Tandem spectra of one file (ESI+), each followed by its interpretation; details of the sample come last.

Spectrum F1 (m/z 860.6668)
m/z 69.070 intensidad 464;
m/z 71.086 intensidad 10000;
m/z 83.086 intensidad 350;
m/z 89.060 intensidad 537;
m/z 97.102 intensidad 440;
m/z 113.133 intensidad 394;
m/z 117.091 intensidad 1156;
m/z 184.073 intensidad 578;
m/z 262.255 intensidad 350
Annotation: Ion formula probably C44H94NO14+. This spectrum alone may not be enough to confirm it.

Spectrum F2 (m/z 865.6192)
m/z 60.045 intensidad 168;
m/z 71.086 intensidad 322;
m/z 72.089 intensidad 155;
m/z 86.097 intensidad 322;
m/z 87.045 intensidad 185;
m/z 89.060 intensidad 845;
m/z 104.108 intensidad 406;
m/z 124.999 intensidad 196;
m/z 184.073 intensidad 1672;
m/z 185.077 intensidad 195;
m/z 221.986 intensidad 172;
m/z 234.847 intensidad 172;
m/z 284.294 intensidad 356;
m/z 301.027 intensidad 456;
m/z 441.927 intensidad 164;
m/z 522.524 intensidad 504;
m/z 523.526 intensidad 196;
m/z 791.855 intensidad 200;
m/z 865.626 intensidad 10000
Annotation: Low-mass fragments fit 104.108 C5H14NO+, 89.060 C4H9O2+, 87.045 C4H7O2+, 86.097 C5H12N+, 71.086 C5H11+, 60.045 C2H6NO+.

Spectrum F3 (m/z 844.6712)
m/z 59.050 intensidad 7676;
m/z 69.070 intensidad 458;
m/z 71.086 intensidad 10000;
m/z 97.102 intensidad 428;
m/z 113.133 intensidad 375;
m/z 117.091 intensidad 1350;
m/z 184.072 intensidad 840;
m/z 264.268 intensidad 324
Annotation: Low-mass fragments fit 117.091 C6H13O2+, 71.086 C5H11+, 59.050 C3H7O+.

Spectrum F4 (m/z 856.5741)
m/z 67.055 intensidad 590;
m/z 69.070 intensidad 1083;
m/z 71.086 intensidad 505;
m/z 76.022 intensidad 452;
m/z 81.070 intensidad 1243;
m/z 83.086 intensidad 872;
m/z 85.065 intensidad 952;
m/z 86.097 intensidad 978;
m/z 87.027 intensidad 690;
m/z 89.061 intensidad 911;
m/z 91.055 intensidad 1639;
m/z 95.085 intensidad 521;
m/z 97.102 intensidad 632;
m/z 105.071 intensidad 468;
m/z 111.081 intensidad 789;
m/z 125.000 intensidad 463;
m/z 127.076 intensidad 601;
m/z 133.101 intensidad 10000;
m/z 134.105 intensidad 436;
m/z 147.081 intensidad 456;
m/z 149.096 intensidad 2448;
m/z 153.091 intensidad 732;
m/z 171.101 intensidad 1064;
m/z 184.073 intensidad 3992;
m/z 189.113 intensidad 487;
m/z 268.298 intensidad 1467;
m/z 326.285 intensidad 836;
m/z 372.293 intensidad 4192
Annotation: Low-mass fragments fit 149.096 C10H13O+, 133.101 C10H13+, 91.055 C7H7+, 89.061 C4H9O2+, 86.097 C5H12N+, 85.065 C5H9O+, 81.070 C6H9+, 69.070 C5H9+.

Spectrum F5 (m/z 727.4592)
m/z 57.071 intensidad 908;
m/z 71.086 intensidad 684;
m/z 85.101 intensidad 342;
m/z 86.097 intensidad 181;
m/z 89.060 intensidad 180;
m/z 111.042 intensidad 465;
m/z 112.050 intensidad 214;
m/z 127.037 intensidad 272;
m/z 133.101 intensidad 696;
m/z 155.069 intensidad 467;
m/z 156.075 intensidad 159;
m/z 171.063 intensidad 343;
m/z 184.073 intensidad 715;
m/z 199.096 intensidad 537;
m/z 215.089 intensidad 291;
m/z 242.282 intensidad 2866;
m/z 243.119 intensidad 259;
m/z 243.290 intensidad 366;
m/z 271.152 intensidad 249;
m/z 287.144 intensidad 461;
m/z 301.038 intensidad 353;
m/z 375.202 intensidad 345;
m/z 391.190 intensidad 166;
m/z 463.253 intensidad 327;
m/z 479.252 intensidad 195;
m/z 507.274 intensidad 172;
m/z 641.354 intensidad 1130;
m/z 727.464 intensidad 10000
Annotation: Likely formula C37H68O12 ([M+Na]+, ion C37H68NaO12+). Likely class: Benzene and substituted derivatives.

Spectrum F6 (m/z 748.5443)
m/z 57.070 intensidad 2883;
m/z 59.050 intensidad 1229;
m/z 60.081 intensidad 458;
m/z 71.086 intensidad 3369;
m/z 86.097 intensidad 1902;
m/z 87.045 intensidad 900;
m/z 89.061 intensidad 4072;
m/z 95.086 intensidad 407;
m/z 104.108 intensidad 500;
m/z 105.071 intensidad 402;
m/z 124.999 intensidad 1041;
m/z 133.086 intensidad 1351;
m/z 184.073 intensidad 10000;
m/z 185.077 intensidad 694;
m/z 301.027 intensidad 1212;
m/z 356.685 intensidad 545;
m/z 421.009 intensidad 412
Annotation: Low-mass fragments fit 133.086 C6H13O3+, 104.108 C5H14NO+, 89.061 C4H9O2+, 87.045 C4H7O2+, 86.097 C5H12N+, 71.086 C5H11+, 59.050 C3H7O+, 57.070 C4H9+.

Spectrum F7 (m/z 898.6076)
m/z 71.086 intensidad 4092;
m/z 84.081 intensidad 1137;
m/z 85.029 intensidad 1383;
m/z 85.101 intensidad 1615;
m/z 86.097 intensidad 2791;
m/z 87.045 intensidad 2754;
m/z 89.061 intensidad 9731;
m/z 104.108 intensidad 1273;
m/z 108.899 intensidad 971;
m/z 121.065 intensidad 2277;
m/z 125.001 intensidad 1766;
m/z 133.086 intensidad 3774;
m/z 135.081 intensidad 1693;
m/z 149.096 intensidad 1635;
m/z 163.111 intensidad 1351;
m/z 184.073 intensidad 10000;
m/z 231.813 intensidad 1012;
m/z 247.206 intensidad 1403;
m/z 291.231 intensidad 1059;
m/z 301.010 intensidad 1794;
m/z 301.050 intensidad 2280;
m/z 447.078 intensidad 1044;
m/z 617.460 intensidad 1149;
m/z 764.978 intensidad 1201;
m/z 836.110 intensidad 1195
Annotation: Low-mass fragments fit 149.096 C10H13O+, 135.081 C9H11O+, 133.086 C6H13O3+, 121.065 C8H9O+, 89.061 C4H9O2+, 87.045 C4H7O2+, 86.097 C5H12N+, 71.086 C5H11+.

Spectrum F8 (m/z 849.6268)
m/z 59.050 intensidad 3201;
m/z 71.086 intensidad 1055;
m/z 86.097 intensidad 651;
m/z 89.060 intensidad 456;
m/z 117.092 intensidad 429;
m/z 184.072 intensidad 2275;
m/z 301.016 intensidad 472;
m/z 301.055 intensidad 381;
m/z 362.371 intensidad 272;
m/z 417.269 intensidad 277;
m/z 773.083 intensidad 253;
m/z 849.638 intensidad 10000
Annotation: Low-mass fragments fit 117.092 C6H13O2+, 89.060 C4H9O2+, 86.097 C5H12N+, 71.086 C5H11+, 59.050 C3H7O+.

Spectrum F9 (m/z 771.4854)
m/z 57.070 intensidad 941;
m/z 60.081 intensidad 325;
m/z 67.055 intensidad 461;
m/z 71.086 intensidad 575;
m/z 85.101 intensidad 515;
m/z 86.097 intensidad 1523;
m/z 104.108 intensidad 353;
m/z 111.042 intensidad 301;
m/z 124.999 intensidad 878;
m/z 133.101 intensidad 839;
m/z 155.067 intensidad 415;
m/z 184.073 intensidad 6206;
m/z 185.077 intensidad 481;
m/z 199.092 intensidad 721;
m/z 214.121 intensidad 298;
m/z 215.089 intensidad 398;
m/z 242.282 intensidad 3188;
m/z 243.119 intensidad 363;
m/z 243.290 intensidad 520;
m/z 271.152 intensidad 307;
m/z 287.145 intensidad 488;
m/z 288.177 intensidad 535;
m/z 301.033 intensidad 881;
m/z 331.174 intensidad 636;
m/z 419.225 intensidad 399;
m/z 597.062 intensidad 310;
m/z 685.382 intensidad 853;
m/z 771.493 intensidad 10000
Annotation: Low-mass fragments fit 133.101 C10H13+, 104.108 C5H14NO+, 86.097 C5H12N+, 85.101 C6H13+, 71.086 C5H11+, 67.055 C5H7+, 60.081 C3H10N+, 57.070 C4H9+.

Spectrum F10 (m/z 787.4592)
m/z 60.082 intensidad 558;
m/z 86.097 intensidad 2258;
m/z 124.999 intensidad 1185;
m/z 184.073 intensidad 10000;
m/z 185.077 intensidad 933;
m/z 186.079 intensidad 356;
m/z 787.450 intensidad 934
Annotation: Low-mass fragments fit 86.097 C5H12N+, 60.082 C3H10N+.

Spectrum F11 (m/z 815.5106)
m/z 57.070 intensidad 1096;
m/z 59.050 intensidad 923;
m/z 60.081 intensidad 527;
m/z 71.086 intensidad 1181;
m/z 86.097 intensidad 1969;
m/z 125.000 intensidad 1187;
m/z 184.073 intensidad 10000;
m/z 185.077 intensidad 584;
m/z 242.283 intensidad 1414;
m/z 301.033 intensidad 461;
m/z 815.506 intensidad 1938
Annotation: Low-mass fragments fit 86.097 C5H12N+, 71.086 C5H11+, 60.081 C3H10N+, 59.050 C3H7O+, 57.070 C4H9+.

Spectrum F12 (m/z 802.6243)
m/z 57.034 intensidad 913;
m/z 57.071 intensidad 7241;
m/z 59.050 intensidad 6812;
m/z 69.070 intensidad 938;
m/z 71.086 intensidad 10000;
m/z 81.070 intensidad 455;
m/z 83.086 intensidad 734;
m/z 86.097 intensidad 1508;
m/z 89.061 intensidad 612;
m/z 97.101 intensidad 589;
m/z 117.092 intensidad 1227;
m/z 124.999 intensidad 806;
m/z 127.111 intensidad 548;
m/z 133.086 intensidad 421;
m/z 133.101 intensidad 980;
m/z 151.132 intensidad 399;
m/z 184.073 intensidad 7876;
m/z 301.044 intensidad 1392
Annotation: Low-mass fragments fit 133.101 C10H13+, 117.092 C6H13O2+, 86.097 C5H12N+, 71.086 C5H11+, 69.070 C5H9+, 59.050 C3H7O+, 57.071 C4H9+, 57.034 C3H5O+.

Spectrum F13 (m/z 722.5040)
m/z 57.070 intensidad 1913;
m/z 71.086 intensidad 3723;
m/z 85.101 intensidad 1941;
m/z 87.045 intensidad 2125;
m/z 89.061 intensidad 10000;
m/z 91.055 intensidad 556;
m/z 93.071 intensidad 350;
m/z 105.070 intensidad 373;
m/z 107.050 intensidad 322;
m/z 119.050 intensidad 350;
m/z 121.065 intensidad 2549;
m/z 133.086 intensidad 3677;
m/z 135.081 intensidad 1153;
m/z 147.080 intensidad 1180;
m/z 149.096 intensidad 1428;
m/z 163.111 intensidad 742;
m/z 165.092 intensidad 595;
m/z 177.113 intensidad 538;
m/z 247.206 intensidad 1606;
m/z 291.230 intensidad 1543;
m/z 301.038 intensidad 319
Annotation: Tentatively CCCCCCCCCc1ccc(OCCOCCOCCOCCOCCOCCOCCOCCOCCOCCOCCO)cc1 or a related isomer (C37H68O12, [M+NH4]+). Likely class: Phenol ethers.
Chance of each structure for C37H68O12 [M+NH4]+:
CCCCCCCCCc1ccc(OCCOCCOCCOCCOCCOCCOCCOCCOCCOCCOCCO)cc1, p=0.37
CCCCCCC(C)(C)c1ccc(OCCOCCOCCOCCOCCOCCOCCOCCOCCOCCOCCO)cc1, p=0.11
CCC(C)CCC(CC)c1ccc(OCCOCCOCCOCCOCCOCCOCCOCCOCCOCCOCCO)cc1, p=0.06
none of these, p=0.46

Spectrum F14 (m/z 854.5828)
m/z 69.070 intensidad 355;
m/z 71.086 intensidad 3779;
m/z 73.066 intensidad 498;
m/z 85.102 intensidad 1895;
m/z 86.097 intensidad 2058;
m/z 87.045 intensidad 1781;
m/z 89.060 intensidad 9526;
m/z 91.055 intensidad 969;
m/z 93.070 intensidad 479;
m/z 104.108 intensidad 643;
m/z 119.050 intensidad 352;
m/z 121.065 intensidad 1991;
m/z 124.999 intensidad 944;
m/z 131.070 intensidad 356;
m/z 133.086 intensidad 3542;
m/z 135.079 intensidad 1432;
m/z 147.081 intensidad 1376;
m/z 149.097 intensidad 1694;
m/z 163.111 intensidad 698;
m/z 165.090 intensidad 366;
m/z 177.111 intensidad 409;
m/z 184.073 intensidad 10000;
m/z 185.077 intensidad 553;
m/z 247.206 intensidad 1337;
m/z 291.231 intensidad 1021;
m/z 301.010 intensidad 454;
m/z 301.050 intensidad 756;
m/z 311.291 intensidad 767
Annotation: Low-mass fragments fit 149.097 C10H13O+, 133.086 C6H13O3+, 121.065 C8H9O+, 91.055 C7H7+, 89.060 C4H9O2+, 86.097 C5H12N+, 85.102 C6H13+, 71.086 C5H11+.

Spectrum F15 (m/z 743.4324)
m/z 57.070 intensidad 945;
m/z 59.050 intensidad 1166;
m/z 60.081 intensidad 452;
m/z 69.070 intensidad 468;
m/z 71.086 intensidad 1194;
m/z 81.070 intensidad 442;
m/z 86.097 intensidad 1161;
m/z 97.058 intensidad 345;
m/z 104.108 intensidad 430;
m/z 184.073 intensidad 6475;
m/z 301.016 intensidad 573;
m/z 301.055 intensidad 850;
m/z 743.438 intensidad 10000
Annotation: Low-mass fragments fit 104.108 C5H14NO+, 86.097 C5H12N+, 81.070 C6H9+, 71.086 C5H11+, 69.070 C5H9+, 60.081 C3H10N+, 59.050 C3H7O+, 57.070 C4H9+.

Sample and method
Study organism: Rattus norvegicus
Acquired on: Thermo Q Exactive HF-X Orbitrap
Sample: method: positive ion mode, reversed phase HSS T3; chromatography: Reversed phase; ACQUITY UPLC HSS T3 (100 x 2.1mm,1.8um); material: Rat H9C2 cell line
Study: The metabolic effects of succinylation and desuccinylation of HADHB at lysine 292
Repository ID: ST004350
